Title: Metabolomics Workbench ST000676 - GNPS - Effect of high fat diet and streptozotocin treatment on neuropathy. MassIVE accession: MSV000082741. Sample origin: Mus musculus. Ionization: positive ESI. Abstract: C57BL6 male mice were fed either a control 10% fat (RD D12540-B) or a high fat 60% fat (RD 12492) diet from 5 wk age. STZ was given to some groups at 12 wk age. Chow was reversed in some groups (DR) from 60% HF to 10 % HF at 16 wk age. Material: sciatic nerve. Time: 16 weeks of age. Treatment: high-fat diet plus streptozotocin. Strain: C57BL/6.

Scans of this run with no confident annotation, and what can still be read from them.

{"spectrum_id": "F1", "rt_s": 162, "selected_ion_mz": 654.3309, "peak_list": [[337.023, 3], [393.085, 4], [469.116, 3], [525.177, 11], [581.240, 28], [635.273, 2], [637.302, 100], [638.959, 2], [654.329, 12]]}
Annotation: Tentatively CC(C)(C)c1ccc(OP2(=O)OCC3(CO2)COP(=O)(Oc2ccc(C(C)(C)C)cc2C(C)(C)C)OC3)c(C(C)(C)C)c1 (C33H50O8P2, [M+NH4]+).
Fragment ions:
- m/z 654.329 precursor
- m/z 637.302 C33H51O8P2+ (loss of NH3)
- m/z 581.240 C29H43O8P2+ (loss of C4H11N)
- m/z 525.177 C25H35O8P2+ (loss of C8H19N)
- m/z 393.085 C15H23O8P2+
Structure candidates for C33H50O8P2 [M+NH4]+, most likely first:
- 63% CC(C)(C)c1ccc(OP2(=O)OCC3(CO2)COP(=O)(Oc2ccc(C(C)(C)C)cc2C(C)(C)C)OC3)c(C(C)(C)C)c1
- 37% other

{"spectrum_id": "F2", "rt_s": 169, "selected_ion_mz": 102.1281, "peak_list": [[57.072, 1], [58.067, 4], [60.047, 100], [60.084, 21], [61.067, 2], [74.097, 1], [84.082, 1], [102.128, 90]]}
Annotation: Best ion formula, uncertain: C6H16N+.

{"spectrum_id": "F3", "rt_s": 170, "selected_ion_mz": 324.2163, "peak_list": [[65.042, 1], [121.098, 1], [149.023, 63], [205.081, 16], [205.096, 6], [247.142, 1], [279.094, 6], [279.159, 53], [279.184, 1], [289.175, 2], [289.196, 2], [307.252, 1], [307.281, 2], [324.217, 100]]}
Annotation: Best ion formula, uncertain: C18H30NO4+. A better scan would help confirm this.
Fragment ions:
- m/z 324.217 precursor
- m/z 279.159 C16H23O4+ (loss of C2H7N)
- m/z 149.023 C8H5O3+ (loss of C10H25NO)

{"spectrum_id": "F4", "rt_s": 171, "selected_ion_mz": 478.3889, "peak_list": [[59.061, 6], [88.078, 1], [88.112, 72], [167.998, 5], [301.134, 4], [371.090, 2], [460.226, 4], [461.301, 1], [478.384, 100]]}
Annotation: Fragments with one fitting formula: 88.112 C5H14N+, 59.061 C2H7N2+.

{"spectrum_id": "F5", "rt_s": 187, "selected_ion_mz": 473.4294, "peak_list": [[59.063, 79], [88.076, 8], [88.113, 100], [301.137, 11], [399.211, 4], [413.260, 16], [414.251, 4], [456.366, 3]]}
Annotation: Fragments with one fitting formula: 88.113 C5H14N+, 88.076 C4H10NO+.

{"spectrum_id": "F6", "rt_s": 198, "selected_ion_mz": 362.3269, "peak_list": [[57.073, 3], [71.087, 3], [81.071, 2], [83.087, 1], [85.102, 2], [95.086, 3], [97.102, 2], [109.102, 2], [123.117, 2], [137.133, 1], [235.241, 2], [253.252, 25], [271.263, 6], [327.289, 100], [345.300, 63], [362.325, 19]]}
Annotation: Likely the lipid MG 17:0 (C20H40O4, [M+NH4]+).
Fragment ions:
- m/z 362.325 precursor
- m/z 345.300 C20H41O4+ (loss of NH3)
- m/z 327.289 C20H39O3+ (loss of H2O + NH3)
- m/z 271.263 C17H35O2+ (loss of C3H9NO2)
- m/z 253.252 C17H33O+ (loss of C3H11NO3)

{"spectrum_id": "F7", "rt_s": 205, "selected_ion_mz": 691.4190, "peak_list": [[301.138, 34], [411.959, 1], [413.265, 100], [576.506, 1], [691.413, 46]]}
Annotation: Best ion formula, uncertain: C40H60NaO8+.
Fragment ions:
- m/z 691.413 precursor
- m/z 413.265 C24H38NaO4+

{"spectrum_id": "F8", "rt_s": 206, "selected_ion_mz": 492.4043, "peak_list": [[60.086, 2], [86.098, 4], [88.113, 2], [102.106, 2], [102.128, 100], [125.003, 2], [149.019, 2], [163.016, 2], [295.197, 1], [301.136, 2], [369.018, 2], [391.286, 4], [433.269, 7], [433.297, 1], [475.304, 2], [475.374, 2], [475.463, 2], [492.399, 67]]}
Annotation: Best ion formula, uncertain: C30H54NO4+. A better scan would help confirm this.
Fragment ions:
- m/z 492.399 precursor
- m/z 391.286 C24H39O4+ (loss of C6H15N)
- m/z 102.128 C6H16N+
